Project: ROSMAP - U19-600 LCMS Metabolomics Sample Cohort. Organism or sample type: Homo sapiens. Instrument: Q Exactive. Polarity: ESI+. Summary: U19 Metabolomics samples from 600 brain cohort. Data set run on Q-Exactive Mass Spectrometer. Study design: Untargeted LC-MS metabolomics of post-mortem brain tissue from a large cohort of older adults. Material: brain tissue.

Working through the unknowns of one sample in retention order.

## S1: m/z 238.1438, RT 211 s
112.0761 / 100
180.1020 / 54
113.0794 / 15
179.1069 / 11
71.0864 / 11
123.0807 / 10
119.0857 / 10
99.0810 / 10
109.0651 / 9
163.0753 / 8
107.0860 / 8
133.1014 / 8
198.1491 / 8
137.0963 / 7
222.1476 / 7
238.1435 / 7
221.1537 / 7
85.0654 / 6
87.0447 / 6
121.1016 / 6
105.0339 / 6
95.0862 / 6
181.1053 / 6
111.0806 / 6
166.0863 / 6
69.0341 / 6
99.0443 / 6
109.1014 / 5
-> Tentative composition C13H20NO3+. Estimated probability 0.61.
Fragment ions: m/z 69.0341 C4H5O+; m/z 71.0864 C5H11+; m/z 85.0654 C5H9O+; m/z 87.0447 C4H7O2+; m/z 95.0862 C7H11+; m/z 99.0443 C5H7O2+; m/z 99.0810 C6H11O+; m/z 105.0339 C7H5O+; m/z 107.0860 C8H11+; m/z 109.0651 C7H9O+; m/z 109.1014 C8H13+; m/z 111.0806 C7H11O+; m/z 112.0761 C6H10NO+; m/z 119.0857 C9H11+; m/z 121.1016 C9H13+; m/z 123.0807 C8H11O+; m/z 133.1014 C10H13+; m/z 137.0963 C9H13O+; m/z 163.0753 C10H11O2+; m/z 166.0863 C9H12NO2+; m/z 179.1069 C11H15O2+; m/z 180.1020 C10H14NO2+; m/z 238.1435 C13H20NO3+ (precursor)

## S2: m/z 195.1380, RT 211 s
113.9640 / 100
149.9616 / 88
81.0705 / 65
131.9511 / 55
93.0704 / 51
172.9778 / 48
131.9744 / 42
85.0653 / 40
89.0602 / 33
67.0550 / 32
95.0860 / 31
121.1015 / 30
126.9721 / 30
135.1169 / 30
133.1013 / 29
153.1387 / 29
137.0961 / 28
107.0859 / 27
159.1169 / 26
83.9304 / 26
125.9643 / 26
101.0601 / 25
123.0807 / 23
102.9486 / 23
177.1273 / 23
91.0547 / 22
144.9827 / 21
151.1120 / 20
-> Likely formula C12H18O2 ([M+H]+, ion C12H19O2+). Estimated probability 0.82.
Fragment ions: m/z 67.0550 C5H7+; m/z 81.0705 C6H9+; m/z 85.0653 C5H9O+; m/z 91.0547 C7H7+; m/z 93.0704 C7H9+; m/z 95.0860 C7H11+; m/z 101.0601 C5H9O2+; m/z 107.0859 C8H11+; m/z 121.1015 C9H13+; m/z 123.0807 C8H11O+; m/z 133.1013 C10H13+; m/z 135.1169 C10H15+; m/z 137.0961 C9H13O+; m/z 151.1120 C10H15O+; m/z 159.1169 C12H15+; m/z 177.1273 C12H17O+

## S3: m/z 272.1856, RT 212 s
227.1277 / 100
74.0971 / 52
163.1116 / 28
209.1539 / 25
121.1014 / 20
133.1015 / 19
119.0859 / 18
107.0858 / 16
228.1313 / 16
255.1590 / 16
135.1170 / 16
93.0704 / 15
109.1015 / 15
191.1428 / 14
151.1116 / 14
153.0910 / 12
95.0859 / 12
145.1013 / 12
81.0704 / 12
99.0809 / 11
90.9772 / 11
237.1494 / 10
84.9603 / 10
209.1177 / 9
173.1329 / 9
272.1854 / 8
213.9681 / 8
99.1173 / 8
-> Composition C14H26NO4+; not identified further. A better scan would help confirm this. Estimated probability 0.96.
Fragment ions: m/z 81.0704 C6H9+; m/z 93.0704 C7H9+; m/z 95.0859 C7H11+; m/z 99.0809 C6H11O+; m/z 99.1173 C7H15+; m/z 107.0858 C8H11+; m/z 109.1015 C8H13+; m/z 119.0859 C9H11+; m/z 121.1014 C9H13+; m/z 133.1015 C10H13+; m/z 135.1170 C10H15+; m/z 145.1013 C11H13+; m/z 151.1116 C10H15O+; m/z 153.0910 C9H13O2+; m/z 163.1116 C11H15O+; m/z 173.1329 C13H17+; m/z 191.1428 C13H19O+; m/z 209.1177 C12H17O3+; m/z 209.1539 C13H21O2+; m/z 227.1277 C12H19O4+; m/z 237.1494 C14H21O3+; m/z 255.1590 C14H23O4+; m/z 272.1854 C14H26NO4+ (precursor)

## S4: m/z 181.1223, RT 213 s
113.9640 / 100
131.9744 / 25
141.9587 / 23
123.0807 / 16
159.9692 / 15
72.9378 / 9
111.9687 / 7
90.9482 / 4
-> Composition C11H17O2+; not identified further. This ion alone may not settle the call. Some main peaks are unassigned, so the spectrum may be mixed.

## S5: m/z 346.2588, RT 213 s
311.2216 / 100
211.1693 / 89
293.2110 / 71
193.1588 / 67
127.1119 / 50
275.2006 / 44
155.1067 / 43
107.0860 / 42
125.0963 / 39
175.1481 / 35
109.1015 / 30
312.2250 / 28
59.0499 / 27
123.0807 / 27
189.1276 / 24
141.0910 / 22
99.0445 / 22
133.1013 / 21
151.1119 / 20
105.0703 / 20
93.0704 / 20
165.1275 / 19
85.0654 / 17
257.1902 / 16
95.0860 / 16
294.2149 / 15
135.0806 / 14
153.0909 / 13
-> Likely formula C18H32O5 ([M+NH4]+, ion C18H36NO5+). Estimated probability 0.92.
Fragment ions: m/z 59.0499 C3H7O+; m/z 85.0654 C5H9O+; m/z 93.0704 C7H9+; m/z 95.0860 C7H11+; m/z 99.0445 C5H7O2+; m/z 105.0703 C8H9+; m/z 107.0860 C8H11+; m/z 109.1015 C8H13+; m/z 123.0807 C8H11O+; m/z 125.0963 C8H13O+; m/z 127.1119 C8H15O+; m/z 133.1013 C10H13+; m/z 135.0806 C9H11O+; m/z 141.0910 C8H13O2+; m/z 151.1119 C10H15O+; m/z 153.0909 C9H13O2+; m/z 155.1067 C9H15O2+; m/z 165.1275 C11H17O+; m/z 175.1481 C13H19+; m/z 189.1276 C13H17O+; m/z 211.1693 C13H23O2+; m/z 257.1902 C18H25O+; m/z 275.2006 C18H27O2+

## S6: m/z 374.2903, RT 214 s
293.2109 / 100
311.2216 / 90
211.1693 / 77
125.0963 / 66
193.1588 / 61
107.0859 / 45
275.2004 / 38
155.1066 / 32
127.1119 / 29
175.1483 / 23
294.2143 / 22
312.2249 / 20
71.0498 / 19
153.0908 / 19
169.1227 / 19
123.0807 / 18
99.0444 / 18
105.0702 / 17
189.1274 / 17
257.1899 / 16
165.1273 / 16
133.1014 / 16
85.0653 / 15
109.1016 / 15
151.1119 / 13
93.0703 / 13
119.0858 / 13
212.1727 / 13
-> Likely formula C20H36O5 ([M+NH4]+, ion C20H40NO5+). A better scan would help confirm this. Estimated probability 0.71.
Fragment ions: m/z 71.0498 C4H7O+; m/z 85.0653 C5H9O+; m/z 93.0703 C7H9+; m/z 99.0444 C5H7O2+; m/z 105.0702 C8H9+; m/z 107.0859 C8H11+; m/z 109.1016 C8H13+; m/z 119.0858 C9H11+; m/z 123.0807 C8H11O+; m/z 125.0963 C8H13O+; m/z 127.1119 C8H15O+; m/z 133.1014 C10H13+; m/z 151.1119 C10H15O+; m/z 153.0908 C9H13O2+; m/z 155.1066 C9H15O2+; m/z 165.1273 C11H17O+; m/z 169.1227 C10H17O2+; m/z 175.1483 C13H19+; m/z 189.1274 C13H17O+; m/z 193.1588 C13H21O+; m/z 211.1693 C13H23O2+; m/z 257.1899 C18H25O+

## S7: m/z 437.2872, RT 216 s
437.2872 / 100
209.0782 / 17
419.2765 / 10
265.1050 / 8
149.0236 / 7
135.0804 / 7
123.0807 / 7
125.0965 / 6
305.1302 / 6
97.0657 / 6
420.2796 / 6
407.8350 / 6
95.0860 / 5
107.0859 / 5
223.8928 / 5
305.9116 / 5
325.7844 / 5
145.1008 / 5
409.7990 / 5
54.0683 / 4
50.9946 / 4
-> By mass alone: 135.0804 C9H11O+, 125.0965 C8H13O+, 123.0807 C8H11O+, 107.0859 C8H11+, 95.0860 C7H11+. Formula: undetermined. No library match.

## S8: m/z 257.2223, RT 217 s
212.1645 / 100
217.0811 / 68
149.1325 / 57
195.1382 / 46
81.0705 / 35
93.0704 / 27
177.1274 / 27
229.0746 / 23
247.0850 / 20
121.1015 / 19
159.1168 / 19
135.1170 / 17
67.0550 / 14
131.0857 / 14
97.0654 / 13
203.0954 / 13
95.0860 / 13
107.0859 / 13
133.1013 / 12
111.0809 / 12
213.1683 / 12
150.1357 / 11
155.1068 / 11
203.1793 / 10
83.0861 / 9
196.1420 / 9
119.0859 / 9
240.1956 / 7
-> Tentative composition C14H29N2O2+. This ion alone may not settle the call. Estimated probability 0.81.
Fragment ions: m/z 67.0550 C5H7+; m/z 81.0705 C6H9+; m/z 83.0861 C6H11+; m/z 93.0704 C7H9+; m/z 95.0860 C7H11+; m/z 97.0654 C6H9O+; m/z 107.0859 C8H11+; m/z 111.0809 C7H11O+; m/z 119.0859 C9H11+; m/z 121.1015 C9H13+; m/z 131.0857 C10H11+; m/z 133.1013 C10H13+; m/z 135.1170 C10H15+; m/z 149.1325 C11H17+; m/z 155.1068 C9H15O2+; m/z 212.1645 C12H22NO2+; m/z 240.1956 C14H26NO2+

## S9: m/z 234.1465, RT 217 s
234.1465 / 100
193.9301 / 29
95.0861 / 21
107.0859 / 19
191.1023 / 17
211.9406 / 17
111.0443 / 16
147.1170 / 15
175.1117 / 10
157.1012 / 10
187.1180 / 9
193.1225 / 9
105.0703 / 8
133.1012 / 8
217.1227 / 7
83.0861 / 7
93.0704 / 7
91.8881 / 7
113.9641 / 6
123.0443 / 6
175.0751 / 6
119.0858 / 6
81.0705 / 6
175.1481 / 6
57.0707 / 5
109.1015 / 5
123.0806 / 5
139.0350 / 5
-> Likely formula C12H21NO2 ([M+Na]+, ion C12H21NNaO2+). This ion alone may not settle the call. Estimated probability 0.75.
Fragment ions: m/z 57.0707 C4H9+; m/z 81.0705 C6H9+; m/z 83.0861 C6H11+; m/z 93.0704 C7H9+; m/z 95.0861 C7H11+; m/z 105.0703 C8H9+; m/z 107.0859 C8H11+; m/z 109.1015 C8H13+; m/z 111.0443 C6H7O2+; m/z 119.0858 C9H11+; m/z 123.0443 C7H7O2+; m/z 123.0806 C8H11O+; m/z 133.1012 C10H13+; m/z 147.1170 C11H15+; m/z 157.1012 C12H13+; m/z 175.1117 C12H15O+; m/z 193.1225 C12H17O2+; m/z 234.1465 C12H21NNaO2+ (precursor)

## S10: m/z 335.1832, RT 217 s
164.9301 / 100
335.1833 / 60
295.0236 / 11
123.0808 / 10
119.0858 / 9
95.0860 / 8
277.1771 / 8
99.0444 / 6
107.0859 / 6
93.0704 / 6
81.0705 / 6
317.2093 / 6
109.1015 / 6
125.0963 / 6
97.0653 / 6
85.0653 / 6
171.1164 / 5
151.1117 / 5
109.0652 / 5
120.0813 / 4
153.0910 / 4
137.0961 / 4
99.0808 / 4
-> Composition C17H28NaO5+; not identified further. This ion alone may not settle the call. Some main peaks are unassigned, so the spectrum may be mixed.

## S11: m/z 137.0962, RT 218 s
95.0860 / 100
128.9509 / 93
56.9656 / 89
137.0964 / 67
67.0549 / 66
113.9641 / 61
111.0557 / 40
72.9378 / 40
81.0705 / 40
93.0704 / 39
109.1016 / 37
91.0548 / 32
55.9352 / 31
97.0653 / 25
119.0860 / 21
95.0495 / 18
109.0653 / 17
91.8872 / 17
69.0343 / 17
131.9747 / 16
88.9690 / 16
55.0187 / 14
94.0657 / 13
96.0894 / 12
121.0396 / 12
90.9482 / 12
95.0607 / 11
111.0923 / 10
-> Likely formula C9H12O ([M+H]+, ion C9H13O+).

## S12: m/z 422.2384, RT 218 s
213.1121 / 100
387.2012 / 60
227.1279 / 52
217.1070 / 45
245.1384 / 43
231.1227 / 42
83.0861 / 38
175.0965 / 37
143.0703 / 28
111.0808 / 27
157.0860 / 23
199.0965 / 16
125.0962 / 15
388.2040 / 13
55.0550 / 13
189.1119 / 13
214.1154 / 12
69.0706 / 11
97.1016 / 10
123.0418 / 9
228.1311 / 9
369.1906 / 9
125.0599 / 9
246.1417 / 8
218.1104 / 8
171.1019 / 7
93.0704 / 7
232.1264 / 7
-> Tentative composition C19H36NO9+.
Fragment ions: m/z 55.0550 C4H7+; m/z 69.0706 C5H9+; m/z 83.0861 C6H11+; m/z 93.0704 C7H9+; m/z 97.1016 C7H13+; m/z 111.0808 C7H11O+; m/z 125.0599 C7H9O2+; m/z 125.0962 C8H13O+; m/z 143.0703 C7H11O3+; m/z 157.0860 C8H13O3+; m/z 171.1019 C9H15O3+; m/z 175.0965 C8H15O4+; m/z 189.1119 C9H17O4+; m/z 199.0965 C10H15O4+; m/z 213.1121 C11H17O4+; m/z 217.1070 C10H17O5+; m/z 227.1279 C12H19O4+; m/z 231.1227 C11H19O5+; m/z 245.1384 C12H21O5+

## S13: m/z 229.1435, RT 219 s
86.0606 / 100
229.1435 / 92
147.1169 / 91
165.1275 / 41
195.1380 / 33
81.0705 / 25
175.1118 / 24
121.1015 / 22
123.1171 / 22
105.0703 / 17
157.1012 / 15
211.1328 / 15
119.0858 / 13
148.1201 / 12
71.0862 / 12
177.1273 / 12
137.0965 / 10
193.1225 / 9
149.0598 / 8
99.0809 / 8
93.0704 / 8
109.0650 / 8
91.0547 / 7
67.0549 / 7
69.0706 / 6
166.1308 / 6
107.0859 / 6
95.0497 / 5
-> Composition C12H21O4+; not identified further. Estimated probability 1.00.
Fragment ions: m/z 67.0549 C5H7+; m/z 69.0706 C5H9+; m/z 71.0862 C5H11+; m/z 81.0705 C6H9+; m/z 91.0547 C7H7+; m/z 93.0704 C7H9+; m/z 95.0497 C6H7O+; m/z 99.0809 C6H11O+; m/z 105.0703 C8H9+; m/z 107.0859 C8H11+; m/z 109.0650 C7H9O+; m/z 119.0858 C9H11+; m/z 121.1015 C9H13+; m/z 123.1171 C9H15+; m/z 137.0965 C9H13O+; m/z 147.1169 C11H15+; m/z 149.0598 C9H9O2+; m/z 157.1012 C12H13+; m/z 165.1275 C11H17O+; m/z 175.1118 C12H15O+; m/z 193.1225 C12H17O2+; m/z 211.1328 C12H19O3+; m/z 229.1435 C12H21O4+ (precursor)

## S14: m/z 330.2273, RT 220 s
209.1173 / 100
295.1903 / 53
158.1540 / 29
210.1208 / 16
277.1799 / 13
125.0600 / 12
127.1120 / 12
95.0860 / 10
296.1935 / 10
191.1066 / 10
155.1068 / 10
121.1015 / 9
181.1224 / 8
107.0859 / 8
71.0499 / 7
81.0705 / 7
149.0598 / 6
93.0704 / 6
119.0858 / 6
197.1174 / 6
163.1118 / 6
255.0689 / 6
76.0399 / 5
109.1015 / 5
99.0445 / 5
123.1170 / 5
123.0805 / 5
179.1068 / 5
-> Composition C17H32NO5+; not identified further. Estimated probability 1.00.
Fragment ions: m/z 71.0499 C4H7O+; m/z 81.0705 C6H9+; m/z 93.0704 C7H9+; m/z 95.0860 C7H11+; m/z 99.0445 C5H7O2+; m/z 107.0859 C8H11+; m/z 109.1015 C8H13+; m/z 119.0858 C9H11+; m/z 121.1015 C9H13+; m/z 123.0805 C8H11O+; m/z 123.1170 C9H15+; m/z 125.0600 C7H9O2+; m/z 127.1120 C8H15O+; m/z 149.0598 C9H9O2+; m/z 155.1068 C9H15O2+; m/z 158.1540 C9H20NO+; m/z 163.1118 C11H15O+; m/z 179.1068 C11H15O2+; m/z 181.1224 C11H17O2+; m/z 197.1174 C11H17O3+; m/z 277.1799 C17H25O3+; m/z 295.1903 C17H27O4+

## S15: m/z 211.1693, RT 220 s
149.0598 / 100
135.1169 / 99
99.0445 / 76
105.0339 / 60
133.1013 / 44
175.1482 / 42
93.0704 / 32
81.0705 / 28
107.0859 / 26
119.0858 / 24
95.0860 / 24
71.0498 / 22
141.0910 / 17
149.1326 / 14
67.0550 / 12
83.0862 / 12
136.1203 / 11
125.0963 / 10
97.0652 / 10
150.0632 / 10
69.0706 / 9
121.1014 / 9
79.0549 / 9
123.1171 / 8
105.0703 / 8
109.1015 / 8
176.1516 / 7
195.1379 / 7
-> Likely formula C13H22O2 ([M+H]+, ion C13H23O2+). Estimated probability 0.98.
Fragment ions: m/z 67.0550 C5H7+; m/z 69.0706 C5H9+; m/z 71.0498 C4H7O+; m/z 79.0549 C6H7+; m/z 81.0705 C6H9+; m/z 83.0862 C6H11+; m/z 93.0704 C7H9+; m/z 95.0860 C7H11+; m/z 97.0652 C6H9O+; m/z 99.0445 C5H7O2+; m/z 105.0703 C8H9+; m/z 107.0859 C8H11+; m/z 109.1015 C8H13+; m/z 121.1014 C9H13+; m/z 123.1171 C9H15+; m/z 125.0963 C8H13O+; m/z 133.1013 C10H13+; m/z 135.1169 C10H15+; m/z 141.0910 C8H13O2+; m/z 149.1326 C11H17+; m/z 175.1482 C13H19+; m/z 195.1379 C12H19O2+

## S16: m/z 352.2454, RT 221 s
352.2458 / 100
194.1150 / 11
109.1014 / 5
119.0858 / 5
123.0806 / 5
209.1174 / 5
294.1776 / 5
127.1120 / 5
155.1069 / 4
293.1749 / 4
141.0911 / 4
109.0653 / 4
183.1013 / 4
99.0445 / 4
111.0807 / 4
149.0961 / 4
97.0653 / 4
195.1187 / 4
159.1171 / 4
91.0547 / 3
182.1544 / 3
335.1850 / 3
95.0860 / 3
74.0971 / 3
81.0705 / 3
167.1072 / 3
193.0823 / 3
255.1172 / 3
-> By mass alone: 155.1069 C9H15O2+, 149.0961 C10H13O+, 141.0911 C8H13O2+, 127.1120 C8H15O+, 123.0806 C8H11O+, 119.0858 C9H11+, 111.0807 C7H11O+, 109.1014 C8H13+, 109.0653 C7H9O+, 99.0445 C5H7O2+, 97.0653 C6H9O+, 95.0860 C7H11+, 91.0547 C7H7+, 81.0705 C6H9+, 74.0971 C4H12N+. Formula: undetermined. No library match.

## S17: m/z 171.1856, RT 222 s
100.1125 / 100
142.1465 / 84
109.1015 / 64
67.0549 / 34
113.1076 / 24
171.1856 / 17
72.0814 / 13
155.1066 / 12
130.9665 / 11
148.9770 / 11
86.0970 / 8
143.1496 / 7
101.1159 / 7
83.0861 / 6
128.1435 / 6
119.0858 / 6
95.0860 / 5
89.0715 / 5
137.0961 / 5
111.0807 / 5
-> Likely formula C10H22N2 ([M+H]+, ion C10H23N2+). Estimated probability 0.85.
Fragment ions: m/z 67.0549 C5H7+; m/z 72.0814 C4H10N+; m/z 83.0861 C6H11+; m/z 86.0970 C5H12N+; m/z 100.1125 C6H14N+; m/z 113.1076 C6H13N2+; m/z 128.1435 C8H18N+; m/z 171.1856 C10H23N2+ (precursor)

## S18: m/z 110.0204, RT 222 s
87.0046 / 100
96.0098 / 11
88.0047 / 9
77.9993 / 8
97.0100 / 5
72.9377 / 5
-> Probably not a sample metabolite as such: magnesium adduct ion, MgC2H4N3O+. A better scan would help confirm this. Estimated probability 0.89.

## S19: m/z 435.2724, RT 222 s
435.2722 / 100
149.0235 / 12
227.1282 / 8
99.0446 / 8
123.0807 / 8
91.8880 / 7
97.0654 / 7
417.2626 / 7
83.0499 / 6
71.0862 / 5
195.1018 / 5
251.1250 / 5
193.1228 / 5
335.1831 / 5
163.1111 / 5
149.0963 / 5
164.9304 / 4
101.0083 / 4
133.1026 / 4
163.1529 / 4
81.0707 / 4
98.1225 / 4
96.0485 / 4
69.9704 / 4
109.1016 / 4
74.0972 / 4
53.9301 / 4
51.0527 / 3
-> Precursor loses H2O to 417.2626. By mass alone: 149.0963 C10H13O+, 149.0235 C8H5O3+, 123.0807 C8H11O+, 109.1016 C8H13+, 99.0446 C5H7O2+, 97.0654 C6H9O+. Formula: undetermined. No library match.
